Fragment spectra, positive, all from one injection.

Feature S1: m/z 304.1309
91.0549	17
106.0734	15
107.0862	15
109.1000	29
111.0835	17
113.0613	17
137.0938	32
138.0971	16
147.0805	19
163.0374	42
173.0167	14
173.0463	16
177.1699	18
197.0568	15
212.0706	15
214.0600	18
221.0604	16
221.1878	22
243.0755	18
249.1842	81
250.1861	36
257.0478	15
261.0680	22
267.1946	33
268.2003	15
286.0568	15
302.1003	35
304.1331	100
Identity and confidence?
Not annotated. Elutes at 269 s.

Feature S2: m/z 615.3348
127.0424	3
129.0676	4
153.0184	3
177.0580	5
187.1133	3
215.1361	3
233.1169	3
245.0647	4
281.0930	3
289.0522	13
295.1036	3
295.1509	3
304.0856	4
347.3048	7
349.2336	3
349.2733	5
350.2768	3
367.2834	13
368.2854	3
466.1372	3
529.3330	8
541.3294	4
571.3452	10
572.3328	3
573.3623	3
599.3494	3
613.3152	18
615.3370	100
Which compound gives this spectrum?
Tentative composition C29H52NaO12+. This ion alone may not settle the call. Elutes at 251 s.

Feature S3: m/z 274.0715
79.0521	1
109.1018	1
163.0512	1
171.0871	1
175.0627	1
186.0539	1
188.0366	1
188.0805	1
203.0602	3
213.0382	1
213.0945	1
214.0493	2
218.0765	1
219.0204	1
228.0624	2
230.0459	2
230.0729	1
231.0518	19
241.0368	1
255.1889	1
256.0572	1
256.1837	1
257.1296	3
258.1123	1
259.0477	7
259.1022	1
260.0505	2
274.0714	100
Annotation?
Ion formula C14H12NO5+; adduct and structure open. A better scan would help confirm this. (p = 0.90). Elutes at 209 s.
Ranked candidates for C14H11NO5 [M+H]+: 1,6,8-trihydroxy-2-methoxy-10H-acridin-9-one, COc1ccc2[nH]c3cc(O)cc(O)c3c(=O)c2c1O (0.08); COc1ccc2c3oc(=O)cc(O)c3c(=O)n(C)c2c1 (0.07); something else (0.85)
Peak formulas, by exact mass: 274.0714 C14H12NO5+ (precursor); 259.0477 C13H9NO5+•; 231.0518 C12H9NO4+•; 214.0493 C12H8NO3+ loss of C2H4O2; 186.0539 C11H8NO2+ loss of C3H4O3

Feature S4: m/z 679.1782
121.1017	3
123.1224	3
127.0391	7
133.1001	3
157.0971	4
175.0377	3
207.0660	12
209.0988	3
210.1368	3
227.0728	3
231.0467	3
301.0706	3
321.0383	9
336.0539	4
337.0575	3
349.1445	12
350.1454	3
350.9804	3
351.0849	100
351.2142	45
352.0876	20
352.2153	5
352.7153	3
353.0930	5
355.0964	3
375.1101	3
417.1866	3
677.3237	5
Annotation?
Tentative composition C36H32NaO12+. (p = 0.59). Elutes at 246 s.
Peak formulas, by exact mass: 349.1445 C22H21O4+; 207.0660 C11H11O4+; 127.0391 C6H7O3+

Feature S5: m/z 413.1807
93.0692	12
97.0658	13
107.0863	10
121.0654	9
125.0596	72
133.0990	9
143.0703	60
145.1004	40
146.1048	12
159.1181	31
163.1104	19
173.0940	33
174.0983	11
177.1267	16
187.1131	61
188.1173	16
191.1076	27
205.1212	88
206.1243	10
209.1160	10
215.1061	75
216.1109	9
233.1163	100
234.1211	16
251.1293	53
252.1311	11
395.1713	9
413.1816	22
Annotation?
Ion formula C20H29O9+; adduct and structure open. Elutes at 228 s.

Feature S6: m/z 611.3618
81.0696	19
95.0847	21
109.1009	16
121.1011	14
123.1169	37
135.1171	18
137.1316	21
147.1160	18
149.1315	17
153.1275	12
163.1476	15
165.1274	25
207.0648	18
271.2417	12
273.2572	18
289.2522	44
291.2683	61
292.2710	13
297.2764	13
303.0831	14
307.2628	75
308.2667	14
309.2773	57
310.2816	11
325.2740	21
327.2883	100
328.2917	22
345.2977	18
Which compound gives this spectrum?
Small ions: 165.1274 C11H17O+, 163.1476 C12H19+, 153.1275 C10H17O+, 135.1171 C10H15+, 123.1169 C9H15+, 121.1011 C9H13+, 109.1009 C8H13+, 81.0696 C6H9+. Elutes at 204 s.

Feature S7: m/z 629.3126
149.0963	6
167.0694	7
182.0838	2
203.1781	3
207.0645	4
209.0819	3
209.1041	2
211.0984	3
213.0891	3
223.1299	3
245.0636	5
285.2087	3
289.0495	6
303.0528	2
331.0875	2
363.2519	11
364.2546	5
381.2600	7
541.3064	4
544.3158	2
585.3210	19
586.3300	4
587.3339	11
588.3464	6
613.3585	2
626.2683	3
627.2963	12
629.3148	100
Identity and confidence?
Precursor loses CO2 to 585.3210. Small ions: 149.0963 C10H13O+. Elutes at 219 s.

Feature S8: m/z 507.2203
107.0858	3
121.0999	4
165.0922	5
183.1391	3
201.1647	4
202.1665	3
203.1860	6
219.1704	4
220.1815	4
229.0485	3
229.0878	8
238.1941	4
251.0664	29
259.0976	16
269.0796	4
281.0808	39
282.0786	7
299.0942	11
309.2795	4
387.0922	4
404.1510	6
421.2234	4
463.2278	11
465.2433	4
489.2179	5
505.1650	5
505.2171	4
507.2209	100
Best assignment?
Tentative composition C24H36NaO10+. This ion alone may not settle the call. Elutes at 241 s.

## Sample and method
Source: Citrus sinensis
Mass spectrometer: maXis 4G
Preparation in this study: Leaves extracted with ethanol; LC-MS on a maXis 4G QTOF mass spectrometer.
Method: maXis 4G LC-MS
Extract: ethanol
Material: leaf
Data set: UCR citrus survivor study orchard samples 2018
